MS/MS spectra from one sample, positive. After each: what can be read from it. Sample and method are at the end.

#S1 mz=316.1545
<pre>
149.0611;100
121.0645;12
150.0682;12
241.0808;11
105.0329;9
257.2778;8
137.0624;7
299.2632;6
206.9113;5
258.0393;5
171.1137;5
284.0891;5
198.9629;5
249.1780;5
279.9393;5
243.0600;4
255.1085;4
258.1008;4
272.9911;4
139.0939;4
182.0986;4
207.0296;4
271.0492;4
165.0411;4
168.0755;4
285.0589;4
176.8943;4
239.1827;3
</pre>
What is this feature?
Ion formula C18H22NO4+; adduct and structure open. RT 3.1 min.

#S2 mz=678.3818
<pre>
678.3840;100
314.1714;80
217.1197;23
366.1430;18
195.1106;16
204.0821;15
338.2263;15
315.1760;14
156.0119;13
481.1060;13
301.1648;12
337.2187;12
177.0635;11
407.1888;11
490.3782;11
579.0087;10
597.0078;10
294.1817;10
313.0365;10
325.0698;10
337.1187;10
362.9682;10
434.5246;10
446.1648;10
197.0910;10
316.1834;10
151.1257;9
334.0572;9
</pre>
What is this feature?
Likely formula C32H51N7O9 ([M+H]+, ion C32H52N7O9+). A better scan would help confirm this. (p = 0.89). RT 2.3 min.
Peak assignments: 204.0821 = C15H10N+ | 294.1817 = C15H24N3O3+ | 338.2263 = C14H32N3O6+ | 407.1888 = C14H27N6O8+ | 678.3840 = C32H52N7O9+ precursor
Candidates for C32H51N7O9 [M+H]+, with the chance of each: CC(N)C(=O)N1CCCC1C(=O)N1CCCC1C(=O)NC(C(=O)N1CCCC1C(=O)N1CCCC1C(=O)NC(C(=O)O)C(C)O)C(C)C (in silico) 16% | not listed 84%

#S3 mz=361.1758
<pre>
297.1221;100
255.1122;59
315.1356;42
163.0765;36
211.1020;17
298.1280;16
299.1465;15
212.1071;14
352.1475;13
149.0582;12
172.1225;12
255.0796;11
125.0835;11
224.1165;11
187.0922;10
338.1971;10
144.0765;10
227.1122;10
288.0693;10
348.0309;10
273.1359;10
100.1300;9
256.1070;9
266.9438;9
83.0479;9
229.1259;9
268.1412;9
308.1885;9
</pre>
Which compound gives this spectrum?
Likely formula C19H24N2O5 ([M+H]+, ion C19H25N2O5+). (p = 0.70). RT 3.8 min.
Peak assignments: 83.0479 = C5H7O+ | 163.0765 = C10H11O2+ | 212.1071 = C14H14NO+ | 255.1122 = C15H15N2O2+ | 297.1221 = C17H17N2O3+ (loss of C2H8O2) | 315.1356 = C17H19N2O4+ (loss of C2H6O)
Candidates for C19H24N2O5 [M+H]+, with the chance of each: CCOC(=O)C(=NO)C1=NC2(CCCC2)Cc2cc(OC)c(OC)cc21 22% | CCOC(=O)c1cnc2c(OC)cccc2c1NCCCCCC(=O)O 11% | not listed 67%

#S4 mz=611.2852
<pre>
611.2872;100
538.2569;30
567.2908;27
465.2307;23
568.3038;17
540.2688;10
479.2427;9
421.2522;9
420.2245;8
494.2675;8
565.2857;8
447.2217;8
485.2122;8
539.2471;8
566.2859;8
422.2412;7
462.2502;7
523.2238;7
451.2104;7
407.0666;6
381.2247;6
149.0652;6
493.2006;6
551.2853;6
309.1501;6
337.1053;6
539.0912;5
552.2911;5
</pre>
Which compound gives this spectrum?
Ion formula probably C35H39N4O6+. A better scan would help confirm this. (p = 0.79). RT 6.0 min.
Peak assignments: 309.1501 = C20H21O3+ | 337.1053 = C20H17O5+ | 465.2307 = C29H29N4O2+ | 523.2238 = C32H31N2O5+ (loss of C3H8N2O) | 538.2569 = C34H36NO5+ (loss of CH3N3O) | 565.2857 = C34H37N4O4+ (loss of CH2O2) | 611.2872 = C35H39N4O6+ precursor

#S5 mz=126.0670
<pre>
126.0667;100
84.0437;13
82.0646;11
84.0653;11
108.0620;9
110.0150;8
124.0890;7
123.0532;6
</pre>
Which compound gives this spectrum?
Ion formula probably C5H8N3O+. A better scan would help confirm this. RT 9.5 min.

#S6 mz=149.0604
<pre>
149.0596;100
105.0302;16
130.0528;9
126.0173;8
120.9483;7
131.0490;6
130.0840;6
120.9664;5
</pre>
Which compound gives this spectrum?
Ion formula probably C9H9O2+. RT 0.6 min.

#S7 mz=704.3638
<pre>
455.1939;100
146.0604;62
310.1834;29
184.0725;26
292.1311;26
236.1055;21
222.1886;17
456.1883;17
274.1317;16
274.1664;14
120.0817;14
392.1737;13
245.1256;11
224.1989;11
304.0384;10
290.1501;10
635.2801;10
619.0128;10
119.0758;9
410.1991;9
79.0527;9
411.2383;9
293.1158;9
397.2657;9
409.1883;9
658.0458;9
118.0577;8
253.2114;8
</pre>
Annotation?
[M+NH4]+ of C33H46N6O10; probably DSLET, CC(C)CC(NC(=O)C(Cc1ccccc1)NC(=O)CNC(=O)C(CO)NC(=O)C(N)Cc1ccc(O)cc1)C(=O)NC(C(=O)O)C(C)O or a near isomer. (p = 0.70). RT 4.9 min.
Peak assignments: 120.0817 = C8H10N+ | 146.0604 = C9H8NO+ | 184.0725 = C7H10N3O3+ | 245.1256 = C9H17N4O4+ | 290.1501 = C15H20N3O3+ | 310.1834 = C9H24N7O5+
Candidates for C33H46N6O10 [M+NH4]+, with the chance of each: DSLET, CC(C)CC(NC(=O)C(Cc1ccccc1)NC(=O)CNC(=O)C(CO)NC(=O)C(N)Cc1ccc(O)cc1)C(=O)NC(C(=O)O)C(C)O 70% | not listed 30%

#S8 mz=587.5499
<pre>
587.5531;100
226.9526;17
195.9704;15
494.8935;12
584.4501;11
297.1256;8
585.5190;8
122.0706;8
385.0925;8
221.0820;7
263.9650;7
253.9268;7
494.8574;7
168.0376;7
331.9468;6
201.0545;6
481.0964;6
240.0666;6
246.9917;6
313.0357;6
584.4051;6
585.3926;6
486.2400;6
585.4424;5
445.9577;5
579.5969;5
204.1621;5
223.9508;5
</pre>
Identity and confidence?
Ion formula probably C36H72N2NaO2+. This ion alone may not settle the call. RT 10.5 min.

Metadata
Organism or sample type: Homo sapiens
Acquired on: impact
Sample metadata: material: feces; extract: ethanol-water (9:1); clinical group: healthy; method: C18 reverse phase, ESI positive, Maxis Impact HD; time: day 24
Title: Malawi Legume Study
